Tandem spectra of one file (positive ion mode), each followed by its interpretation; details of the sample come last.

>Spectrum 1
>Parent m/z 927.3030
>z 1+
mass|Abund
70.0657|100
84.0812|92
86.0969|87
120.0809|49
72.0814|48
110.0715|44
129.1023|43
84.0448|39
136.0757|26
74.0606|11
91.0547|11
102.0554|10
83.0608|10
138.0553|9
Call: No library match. Formula: undetermined. Small ions: 138.0553 C7H8NO2+, 120.0809 C8H10N+, 110.0715 C5H8N3+, 102.0554 C4H8NO2+, 91.0547 C7H7+, 86.0969 C5H12N+, 84.0812 C5H10N+, 84.0448 C4H6NO+, 83.0608 C4H7N2+, 74.0606 C3H8NO+, 72.0814 C4H10N+, 70.0657 C4H8N+. It comes off at 6.0 min.

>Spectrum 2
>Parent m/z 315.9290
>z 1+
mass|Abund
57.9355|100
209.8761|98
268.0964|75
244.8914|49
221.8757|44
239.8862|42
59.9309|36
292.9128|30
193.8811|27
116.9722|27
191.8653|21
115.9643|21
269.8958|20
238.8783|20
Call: Likely inorganic or metal-containing ion. It comes off at 5.7 min.

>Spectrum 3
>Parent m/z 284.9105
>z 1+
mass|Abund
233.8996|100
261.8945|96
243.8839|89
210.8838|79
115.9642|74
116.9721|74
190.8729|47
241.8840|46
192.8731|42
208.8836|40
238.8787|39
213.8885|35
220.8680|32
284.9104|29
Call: Likely inorganic or metal-containing ion. It comes off at 5.7 min.

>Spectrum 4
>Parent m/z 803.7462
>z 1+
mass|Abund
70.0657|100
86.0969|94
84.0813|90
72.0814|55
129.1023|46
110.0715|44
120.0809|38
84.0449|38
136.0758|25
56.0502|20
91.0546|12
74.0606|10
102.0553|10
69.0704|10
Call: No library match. Formula: undetermined. Small ions: 120.0809 C8H10N+, 110.0715 C5H8N3+, 102.0553 C4H8NO2+, 91.0546 C7H7+, 86.0969 C5H12N+, 84.0813 C5H10N+, 84.0449 C4H6NO+, 74.0606 C3H8NO+, 72.0814 C4H10N+, 70.0657 C4H8N+, 69.0704 C5H9+, 56.0502 C3H6N+. It comes off at 6.0 min.

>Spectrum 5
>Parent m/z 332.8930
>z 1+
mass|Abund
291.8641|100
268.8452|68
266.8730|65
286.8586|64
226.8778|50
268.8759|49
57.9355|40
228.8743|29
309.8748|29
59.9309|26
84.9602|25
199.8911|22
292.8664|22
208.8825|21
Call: Likely inorganic or metal-containing ion. It comes off at 6.0 min.

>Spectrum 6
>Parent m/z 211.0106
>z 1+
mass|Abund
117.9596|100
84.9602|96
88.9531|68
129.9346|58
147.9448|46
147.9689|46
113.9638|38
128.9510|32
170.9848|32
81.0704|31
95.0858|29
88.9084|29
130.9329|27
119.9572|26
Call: Likely inorganic or metal-containing ion. It comes off at 6.0 min.

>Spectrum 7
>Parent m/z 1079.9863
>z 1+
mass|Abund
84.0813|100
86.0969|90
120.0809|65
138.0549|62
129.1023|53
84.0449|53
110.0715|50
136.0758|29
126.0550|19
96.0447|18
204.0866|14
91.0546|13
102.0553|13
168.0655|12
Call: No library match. Formula: undetermined. Small ions: 120.0809 C8H10N+, 110.0715 C5H8N3+, 102.0553 C4H8NO2+, 96.0447 C5H6NO+, 91.0546 C7H7+, 86.0969 C5H12N+, 84.0813 C5H10N+, 84.0449 C4H6NO+. It comes off at 5.9 min.

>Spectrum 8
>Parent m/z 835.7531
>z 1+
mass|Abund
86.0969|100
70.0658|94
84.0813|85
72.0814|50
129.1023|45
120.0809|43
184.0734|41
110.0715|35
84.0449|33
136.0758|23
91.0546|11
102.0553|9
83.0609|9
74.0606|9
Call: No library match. Formula: undetermined. Small ions: 120.0809 C8H10N+, 110.0715 C5H8N3+, 102.0553 C4H8NO2+, 91.0546 C7H7+, 86.0969 C5H12N+, 84.0813 C5H10N+, 84.0449 C4H6NO+, 83.0609 C4H7N2+, 74.0606 C3H8NO+, 72.0814 C4H10N+, 70.0658 C4H8N+. It comes off at 6.0 min.

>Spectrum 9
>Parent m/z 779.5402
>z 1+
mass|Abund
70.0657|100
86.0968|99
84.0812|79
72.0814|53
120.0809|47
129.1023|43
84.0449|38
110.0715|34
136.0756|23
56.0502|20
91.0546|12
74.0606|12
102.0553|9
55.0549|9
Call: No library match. Formula: undetermined. Small ions: 120.0809 C8H10N+, 110.0715 C5H8N3+, 102.0553 C4H8NO2+, 91.0546 C7H7+, 86.0968 C5H12N+, 84.0812 C5H10N+, 84.0449 C4H6NO+, 74.0606 C3H8NO+, 72.0814 C4H10N+, 70.0657 C4H8N+, 56.0502 C3H6N+, 55.0549 C4H7+. It comes off at 5.9 min.

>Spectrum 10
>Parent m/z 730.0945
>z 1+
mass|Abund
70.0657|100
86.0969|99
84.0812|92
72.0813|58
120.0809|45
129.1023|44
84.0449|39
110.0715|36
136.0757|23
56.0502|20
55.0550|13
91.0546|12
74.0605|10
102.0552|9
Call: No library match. Formula: undetermined. Small ions: 120.0809 C8H10N+, 110.0715 C5H8N3+, 102.0552 C4H8NO2+, 91.0546 C7H7+, 86.0969 C5H12N+, 84.0812 C5H10N+, 84.0449 C4H6NO+, 74.0605 C3H8NO+, 72.0813 C4H10N+, 70.0657 C4H8N+, 56.0502 C3H6N+, 55.0550 C4H7+. It comes off at 6.0 min.

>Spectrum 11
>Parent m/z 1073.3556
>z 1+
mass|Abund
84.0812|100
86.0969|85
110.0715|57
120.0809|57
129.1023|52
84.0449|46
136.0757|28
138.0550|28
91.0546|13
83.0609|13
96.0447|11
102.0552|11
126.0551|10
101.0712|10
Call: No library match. Formula: undetermined. Small ions: 126.0551 C6H8NO2+, 120.0809 C8H10N+, 110.0715 C5H8N3+, 102.0552 C4H8NO2+, 101.0712 C4H9N2O+, 96.0447 C5H6NO+, 91.0546 C7H7+, 86.0969 C5H12N+, 84.0812 C5H10N+, 84.0449 C4H6NO+, 83.0609 C4H7N2+. It comes off at 6.0 min.

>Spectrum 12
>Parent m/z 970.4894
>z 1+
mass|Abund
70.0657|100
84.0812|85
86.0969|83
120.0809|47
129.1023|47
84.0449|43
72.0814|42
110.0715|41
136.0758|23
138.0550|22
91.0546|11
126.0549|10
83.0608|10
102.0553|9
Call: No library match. Formula: undetermined. Small ions: 120.0809 C8H10N+, 110.0715 C5H8N3+, 102.0553 C4H8NO2+, 91.0546 C7H7+, 86.0969 C5H12N+, 84.0812 C5H10N+, 84.0449 C4H6NO+, 83.0608 C4H7N2+, 72.0814 C4H10N+, 70.0657 C4H8N+. It comes off at 5.9 min.

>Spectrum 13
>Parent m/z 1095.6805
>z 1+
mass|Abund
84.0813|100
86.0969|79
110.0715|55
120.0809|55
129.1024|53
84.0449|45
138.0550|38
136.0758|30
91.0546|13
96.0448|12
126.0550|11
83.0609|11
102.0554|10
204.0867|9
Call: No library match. Formula: undetermined. Small ions: 129.1024 C6H13N2O+, 120.0809 C8H10N+, 110.0715 C5H8N3+, 102.0554 C4H8NO2+, 96.0448 C5H6NO+, 91.0546 C7H7+, 86.0969 C5H12N+, 84.0813 C5H10N+, 84.0449 C4H6NO+, 83.0609 C4H7N2+. It comes off at 6.0 min.

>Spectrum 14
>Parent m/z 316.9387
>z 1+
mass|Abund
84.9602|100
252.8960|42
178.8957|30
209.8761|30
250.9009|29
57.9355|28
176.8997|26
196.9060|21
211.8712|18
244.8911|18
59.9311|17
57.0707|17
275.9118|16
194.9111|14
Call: Likely inorganic or metal-containing ion. It comes off at 5.8 min.

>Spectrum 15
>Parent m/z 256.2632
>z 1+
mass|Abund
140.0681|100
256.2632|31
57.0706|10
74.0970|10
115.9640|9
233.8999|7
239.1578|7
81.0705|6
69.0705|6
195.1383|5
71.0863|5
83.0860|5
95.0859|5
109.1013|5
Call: Ion formula probably C16H34NO+. Some main peaks are unassigned, so the spectrum may be mixed. It comes off at 5.6 min.

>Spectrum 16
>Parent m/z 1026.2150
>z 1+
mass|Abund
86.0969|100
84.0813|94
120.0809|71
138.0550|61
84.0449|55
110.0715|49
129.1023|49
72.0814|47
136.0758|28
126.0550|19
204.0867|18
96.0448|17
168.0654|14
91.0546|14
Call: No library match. Formula: undetermined. Small ions: 120.0809 C8H10N+, 110.0715 C5H8N3+, 96.0448 C5H6NO+, 91.0546 C7H7+, 86.0969 C5H12N+, 84.0813 C5H10N+, 84.0449 C4H6NO+, 72.0814 C4H10N+. It comes off at 5.8 min.

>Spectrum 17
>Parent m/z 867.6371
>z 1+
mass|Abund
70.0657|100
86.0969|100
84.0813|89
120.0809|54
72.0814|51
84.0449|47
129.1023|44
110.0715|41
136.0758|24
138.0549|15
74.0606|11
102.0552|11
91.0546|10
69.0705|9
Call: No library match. Formula: undetermined. Small ions: 120.0809 C8H10N+, 110.0715 C5H8N3+, 102.0552 C4H8NO2+, 91.0546 C7H7+, 86.0969 C5H12N+, 84.0813 C5H10N+, 84.0449 C4H6NO+, 74.0606 C3H8NO+, 72.0814 C4H10N+, 70.0657 C4H8N+, 69.0705 C5H9+. It comes off at 5.9 min.

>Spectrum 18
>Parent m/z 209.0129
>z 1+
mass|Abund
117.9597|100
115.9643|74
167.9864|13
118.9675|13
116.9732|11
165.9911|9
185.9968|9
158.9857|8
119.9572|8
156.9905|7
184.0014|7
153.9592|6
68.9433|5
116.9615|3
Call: Likely inorganic or metal-containing ion. It comes off at 5.7 min.

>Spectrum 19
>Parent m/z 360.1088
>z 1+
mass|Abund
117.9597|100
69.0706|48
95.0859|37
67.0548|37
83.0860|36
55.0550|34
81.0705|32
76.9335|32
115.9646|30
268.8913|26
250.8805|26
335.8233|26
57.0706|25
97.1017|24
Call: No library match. Formula: undetermined. Small ions: 97.1017 C7H13+, 95.0859 C7H11+, 83.0860 C6H11+, 81.0705 C6H9+, 69.0706 C5H9+, 67.0548 C5H7+, 57.0706 C4H9+, 55.0550 C4H7+. It comes off at 5.7 min.

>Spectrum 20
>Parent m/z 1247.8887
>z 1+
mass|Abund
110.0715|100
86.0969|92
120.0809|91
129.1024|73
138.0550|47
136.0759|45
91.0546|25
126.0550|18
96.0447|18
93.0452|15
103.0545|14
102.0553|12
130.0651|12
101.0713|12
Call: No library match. Formula: undetermined. Small ions: 136.0759 C8H10NO+, 130.0651 C9H8N+, 129.1024 C6H13N2O+, 120.0809 C8H10N+, 110.0715 C5H8N3+, 103.0545 C8H7+, 102.0553 C4H8NO2+, 101.0713 C4H9N2O+, 96.0447 C5H6NO+, 93.0452 C5H5N2+, 91.0546 C7H7+, 86.0969 C5H12N+. It comes off at 6.0 min.

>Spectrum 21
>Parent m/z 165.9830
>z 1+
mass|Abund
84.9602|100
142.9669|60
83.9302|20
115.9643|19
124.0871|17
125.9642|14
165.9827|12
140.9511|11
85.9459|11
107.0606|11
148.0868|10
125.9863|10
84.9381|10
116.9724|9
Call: Likely inorganic or metal-containing ion. It comes off at 5.7 min.

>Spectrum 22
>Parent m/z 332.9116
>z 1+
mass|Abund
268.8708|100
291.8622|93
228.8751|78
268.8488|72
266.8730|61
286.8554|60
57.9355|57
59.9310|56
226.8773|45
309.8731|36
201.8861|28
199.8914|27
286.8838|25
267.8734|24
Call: Likely inorganic or metal-containing ion. It comes off at 5.9 min.

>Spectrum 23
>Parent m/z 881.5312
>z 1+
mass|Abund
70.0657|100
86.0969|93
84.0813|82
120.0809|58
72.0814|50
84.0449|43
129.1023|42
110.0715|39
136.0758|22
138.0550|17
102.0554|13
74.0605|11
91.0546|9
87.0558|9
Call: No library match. Formula: undetermined. Small ions: 120.0809 C8H10N+, 110.0715 C5H8N3+, 102.0554 C4H8NO2+, 91.0546 C7H7+, 87.0558 C3H7N2O+, 86.0969 C5H12N+, 84.0813 C5H10N+, 84.0449 C4H6NO+, 74.0605 C3H8NO+, 72.0814 C4H10N+, 70.0657 C4H8N+. It comes off at 5.9 min.

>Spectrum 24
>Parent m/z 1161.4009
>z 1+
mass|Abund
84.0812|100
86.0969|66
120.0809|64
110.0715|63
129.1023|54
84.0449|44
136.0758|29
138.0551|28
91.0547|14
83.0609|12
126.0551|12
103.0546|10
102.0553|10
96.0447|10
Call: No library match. Formula: undetermined. Small ions: 138.0551 C7H8NO2+, 126.0551 C6H8NO2+, 120.0809 C8H10N+, 110.0715 C5H8N3+, 103.0546 C8H7+, 102.0553 C4H8NO2+, 96.0447 C5H6NO+, 91.0547 C7H7+, 86.0969 C5H12N+, 84.0812 C5H10N+, 84.0449 C4H6NO+, 83.0609 C4H7N2+. It comes off at 6.0 min.

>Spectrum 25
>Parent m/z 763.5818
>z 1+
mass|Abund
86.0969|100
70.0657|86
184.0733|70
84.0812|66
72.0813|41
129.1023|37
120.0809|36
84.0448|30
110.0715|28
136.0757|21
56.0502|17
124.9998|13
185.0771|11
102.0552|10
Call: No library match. Formula: undetermined. Small ions: 120.0809 C8H10N+, 110.0715 C5H8N3+, 102.0552 C4H8NO2+, 86.0969 C5H12N+, 84.0812 C5H10N+, 84.0448 C4H6NO+, 72.0813 C4H10N+, 70.0657 C4H8N+, 56.0502 C3H6N+. It comes off at 5.9 min.

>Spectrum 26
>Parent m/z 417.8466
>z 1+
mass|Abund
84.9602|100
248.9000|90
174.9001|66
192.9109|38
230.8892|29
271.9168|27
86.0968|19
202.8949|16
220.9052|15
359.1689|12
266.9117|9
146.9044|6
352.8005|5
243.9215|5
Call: Likely inorganic or metal-containing ion. It comes off at 5.9 min.

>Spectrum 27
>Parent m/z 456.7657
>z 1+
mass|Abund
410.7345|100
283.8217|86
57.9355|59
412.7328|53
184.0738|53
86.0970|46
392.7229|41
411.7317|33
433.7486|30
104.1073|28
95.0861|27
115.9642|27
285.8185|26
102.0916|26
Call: Likely inorganic or metal-containing ion. It comes off at 5.7 min.

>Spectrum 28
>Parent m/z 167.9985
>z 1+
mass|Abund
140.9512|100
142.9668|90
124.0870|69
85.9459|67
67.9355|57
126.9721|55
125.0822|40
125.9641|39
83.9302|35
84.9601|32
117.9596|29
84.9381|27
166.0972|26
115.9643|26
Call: Likely inorganic or metal-containing ion. It comes off at 5.7 min.

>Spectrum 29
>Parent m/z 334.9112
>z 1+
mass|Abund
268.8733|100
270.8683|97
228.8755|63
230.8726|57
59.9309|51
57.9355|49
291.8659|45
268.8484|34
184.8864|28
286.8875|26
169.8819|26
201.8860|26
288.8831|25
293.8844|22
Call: Likely inorganic or metal-containing ion. It comes off at 5.8 min.

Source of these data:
Mass spectrometer: Q Exactive
Study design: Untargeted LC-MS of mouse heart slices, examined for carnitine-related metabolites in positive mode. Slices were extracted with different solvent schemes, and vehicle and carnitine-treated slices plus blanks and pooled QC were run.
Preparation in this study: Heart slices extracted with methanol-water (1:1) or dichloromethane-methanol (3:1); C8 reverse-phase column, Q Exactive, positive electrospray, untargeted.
Run type: pooled QC
Method: C8 column, positive mode, Q Exactive
Dataset: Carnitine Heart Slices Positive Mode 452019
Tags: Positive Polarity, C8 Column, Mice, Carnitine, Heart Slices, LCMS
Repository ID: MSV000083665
